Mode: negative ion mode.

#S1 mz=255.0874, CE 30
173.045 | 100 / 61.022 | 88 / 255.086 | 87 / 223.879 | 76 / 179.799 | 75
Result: Best ion formula, uncertain: C12H15O6-. A better scan would help confirm this. The spectrum may be mixed. Eluted at 18.7 min.

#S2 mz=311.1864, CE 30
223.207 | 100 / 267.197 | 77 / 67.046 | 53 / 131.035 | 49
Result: Best ion formula, uncertain: C17H27O5-. The spectrum may be mixed. Eluted at 18.7 min.
Assigned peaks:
- 267.197 C16H27O3- (CO2 lost)
- 223.207 C15H27O- (C2O4 lost)
- 131.035 C5H7O4- (C12H20O lost)

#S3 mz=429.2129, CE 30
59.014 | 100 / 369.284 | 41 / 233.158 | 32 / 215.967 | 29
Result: Best ion formula, uncertain: C21H33O9-. A better scan would help confirm this. Much of the strong signal is not assigned to this ion. The spectrum may be mixed. Eluted at 18.7 min.

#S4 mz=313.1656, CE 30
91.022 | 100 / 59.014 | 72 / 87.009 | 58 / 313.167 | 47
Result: Best ion formula, uncertain: C16H25O6-. A better scan would help confirm this. The spectrum may be mixed. Eluted at 18.7 min.
Assigned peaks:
- 313.167 C16H25O6- precursor
- 87.009 C3H3O3-
- 59.014 C2H3O2-

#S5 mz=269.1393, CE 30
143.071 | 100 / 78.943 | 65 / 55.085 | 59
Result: Best ion formula, uncertain: C14H21O5-. The spectrum may be mixed. Eluted at 18.7 min.

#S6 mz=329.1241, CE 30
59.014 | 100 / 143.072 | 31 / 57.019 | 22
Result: Best ion formula, uncertain: C15H21O8-. The spectrum may be mixed. Eluted at 18.7 min.
Assigned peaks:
- 143.072 C7H11O3- (C8H10O5 lost)
- 59.014 C2H3O2-

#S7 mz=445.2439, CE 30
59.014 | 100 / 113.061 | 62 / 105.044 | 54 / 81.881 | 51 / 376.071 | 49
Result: Best ion formula, uncertain: C22H37O9-. A better scan would help confirm this. The spectrum may be mixed. Eluted at 18.7 min.
Assigned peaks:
- 113.061 C6H9O2-
- 59.014 C2H3O2-

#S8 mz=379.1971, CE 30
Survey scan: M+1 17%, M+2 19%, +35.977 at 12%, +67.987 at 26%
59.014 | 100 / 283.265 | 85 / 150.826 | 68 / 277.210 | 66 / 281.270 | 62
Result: Best ion formula, uncertain: C17H31O9-. A better scan would help confirm this. Much of the strong signal is not assigned to this ion. Eluted at 18.7 min.

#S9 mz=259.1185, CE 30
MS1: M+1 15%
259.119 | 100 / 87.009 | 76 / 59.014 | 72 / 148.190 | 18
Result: C12H19O6-; most likely C12H20O6 as [M-H]-. No structure assigned. Eluted at 18.7 min.
Assigned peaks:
- 259.119 C12H19O6- precursor
- 87.009 C3H3O3- (C9H16O3 lost)
- 59.014 C2H3O2-
Chance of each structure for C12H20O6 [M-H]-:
- 8-[(2S,4S)-2,4-dihydroxy-3-oxooxolan-2-yl]octanoic acid, O=C(O)CCCCCCCC1(O)OCC(O)C1=O: 0.09
- CC(=O)OCCCC(O)CC1CC(O)CC(=O)O1: 0.03
- none of these: 0.88

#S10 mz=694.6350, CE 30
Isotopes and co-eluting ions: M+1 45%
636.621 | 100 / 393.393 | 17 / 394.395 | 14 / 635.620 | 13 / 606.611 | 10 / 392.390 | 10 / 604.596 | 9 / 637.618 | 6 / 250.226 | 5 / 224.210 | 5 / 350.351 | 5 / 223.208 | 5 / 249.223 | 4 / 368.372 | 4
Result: Best ion formula, uncertain: C43H84NO5-. Much of the strong signal is not assigned to this ion. Eluted at 18.7 min.

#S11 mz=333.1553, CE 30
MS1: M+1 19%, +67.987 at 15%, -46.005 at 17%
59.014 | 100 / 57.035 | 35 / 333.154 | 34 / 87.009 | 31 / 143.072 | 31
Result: The ion is C15H25O8-. A better scan would help confirm this. Eluted at 18.7 min.
Assigned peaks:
- 333.154 C15H25O8- precursor
- 143.072 C7H11O3- (C8H14O5 lost)
- 87.009 C3H3O3-
- 59.014 C2H3O2-
- 57.035 C3H5O-

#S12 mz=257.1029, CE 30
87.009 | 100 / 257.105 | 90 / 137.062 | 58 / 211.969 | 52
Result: Best ion formula, uncertain: C12H17O6-. The spectrum may be mixed. Eluted at 18.7 min.

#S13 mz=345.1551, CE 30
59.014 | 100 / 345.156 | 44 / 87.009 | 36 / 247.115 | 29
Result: Best ion formula, uncertain: C16H25O8-. The spectrum may be mixed. Eluted at 18.7 min.
Assigned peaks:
- 345.156 C16H25O8- precursor
- 87.009 C3H3O3-
- 59.014 C2H3O2-

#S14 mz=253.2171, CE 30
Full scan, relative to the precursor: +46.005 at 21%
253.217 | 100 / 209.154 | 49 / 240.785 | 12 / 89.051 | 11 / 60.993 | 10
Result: C16H29O2-; most likely C16H30O2 as [M-H]-. No structure assigned. Eluted at 18.7 min.
Assigned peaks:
- 253.217 C16H29O2- precursor
- 209.154 C13H21O2- (C3H8 lost)

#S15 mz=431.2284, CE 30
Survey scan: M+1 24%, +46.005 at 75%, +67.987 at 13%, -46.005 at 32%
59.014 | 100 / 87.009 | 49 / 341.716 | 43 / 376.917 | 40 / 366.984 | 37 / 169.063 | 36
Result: The ion is C21H35O9-. A better scan would help confirm this. Much of the strong signal is not assigned to this ion. Eluted at 18.7 min.

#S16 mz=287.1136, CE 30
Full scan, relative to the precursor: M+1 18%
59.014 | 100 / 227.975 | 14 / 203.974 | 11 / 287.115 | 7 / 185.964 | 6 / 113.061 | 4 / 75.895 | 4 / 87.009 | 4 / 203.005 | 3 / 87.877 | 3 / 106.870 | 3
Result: Best ion formula, uncertain: C13H19O7-. Eluted at 18.7 min.
Assigned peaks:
- 287.115 C13H19O7- precursor
- 113.061 C6H9O2- (C7H10O5 lost)
- 59.014 C2H3O2-

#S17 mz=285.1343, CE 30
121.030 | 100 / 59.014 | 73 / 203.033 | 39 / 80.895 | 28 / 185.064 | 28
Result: Best ion formula, uncertain: C14H21O6-. The spectrum may be mixed. Eluted at 18.7 min.
Assigned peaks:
- 121.030 C7H5O2- (C7H16O4 lost)
- 59.014 C2H3O2-

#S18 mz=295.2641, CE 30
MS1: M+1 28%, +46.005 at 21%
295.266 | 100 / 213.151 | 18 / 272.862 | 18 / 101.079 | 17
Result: The ion is C19H35O2-. Possibly formed in the source. Eluted at 18.7 min.

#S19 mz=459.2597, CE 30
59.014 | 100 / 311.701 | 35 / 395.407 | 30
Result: Best ion formula, uncertain: C23H39O9-. This ion alone may not settle the call. The spectrum may be mixed. Eluted at 18.7 min.
Assigned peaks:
- 59.014 C2H3O2-

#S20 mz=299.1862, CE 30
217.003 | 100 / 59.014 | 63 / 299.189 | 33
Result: Best ion formula, uncertain: C16H27O5-. A better scan would help confirm this. The spectrum may be mixed. Eluted at 18.7 min.

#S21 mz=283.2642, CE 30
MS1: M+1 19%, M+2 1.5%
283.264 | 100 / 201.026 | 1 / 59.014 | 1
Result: The ion is C18H35O2-. Possibly formed in the source. Eluted at 18.8 min.

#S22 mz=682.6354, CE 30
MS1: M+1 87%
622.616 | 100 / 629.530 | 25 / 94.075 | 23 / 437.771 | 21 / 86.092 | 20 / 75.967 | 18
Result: A weak lead: Cer 40:0;O2, C40H81NO3, [M+CH3COO]-. Much of the strong signal is not assigned to this ion. Eluted at 18.8 min.

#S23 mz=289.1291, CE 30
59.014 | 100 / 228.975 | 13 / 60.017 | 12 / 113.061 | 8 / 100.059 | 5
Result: Best ion formula, uncertain: C13H21O7-. The spectrum may be mixed. Eluted at 18.8 min.
Assigned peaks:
- 113.061 C6H9O2- (C7H12O5 lost)
- 59.014 C2H3O2-

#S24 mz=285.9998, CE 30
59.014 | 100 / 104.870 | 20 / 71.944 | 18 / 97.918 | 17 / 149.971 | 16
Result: Reads as inorganic or metal-containing ion. The spectrum may be mixed. Eluted at 18.8 min.

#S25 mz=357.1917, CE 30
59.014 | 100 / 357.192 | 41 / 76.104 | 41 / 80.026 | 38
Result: Best ion formula, uncertain: C18H29O7-. The spectrum may be mixed. Eluted at 18.8 min.
Assigned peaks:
- 357.192 C18H29O7- precursor
- 59.014 C2H3O2-

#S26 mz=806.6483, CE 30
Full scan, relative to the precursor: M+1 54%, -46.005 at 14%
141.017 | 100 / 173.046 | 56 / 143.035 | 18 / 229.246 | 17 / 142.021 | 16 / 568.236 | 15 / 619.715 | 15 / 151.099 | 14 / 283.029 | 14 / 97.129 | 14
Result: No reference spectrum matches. No confident formula. Eluted at 18.8 min.

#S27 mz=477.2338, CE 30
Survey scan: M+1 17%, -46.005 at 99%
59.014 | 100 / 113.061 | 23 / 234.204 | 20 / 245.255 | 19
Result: Best ion formula, uncertain: C22H37O11-. Eluted at 18.8 min.
Assigned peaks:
- 113.061 C6H9O2-
- 59.014 C2H3O2-

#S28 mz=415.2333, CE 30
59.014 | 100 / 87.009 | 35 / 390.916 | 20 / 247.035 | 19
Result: C21H35O8-; most likely C20H34O6 as [M+HCOO]-. No structure assigned. The spectrum may be mixed. Eluted at 18.8 min.
Assigned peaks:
- 87.009 C3H3O3-
- 59.014 C2H3O2-
Chance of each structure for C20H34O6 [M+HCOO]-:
- Platenolide II, CCC1CC(C)C(O)C=CC=CCC(C)OC(=O)CC(O)C(OC)C1O: 0.29
- none of these: 0.71

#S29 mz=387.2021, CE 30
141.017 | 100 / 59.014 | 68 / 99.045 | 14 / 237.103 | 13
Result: Best ion formula, uncertain: C19H31O8-. A better scan would help confirm this. Much of the strong signal is not assigned to this ion. The spectrum may be mixed. Eluted at 18.8 min.

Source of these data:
Source: Caenorhabditis elegans
MS platform: Thermo Orbitrap ID-X Tribrid
Sample metadata: genotype: osm-8(dr170) ptr-23(dr180) double mutant; material: whole worms (day 1 adults); medium: NGM plates with OP50, 51 mM NaCl; method: negative mode lipidomics, C18; time: day 1 adult; chromatography: Reversed phase; Thermo Accucore Vanquish C18+ UHPLC (100 x 2.1mm, 1.5um)
Title: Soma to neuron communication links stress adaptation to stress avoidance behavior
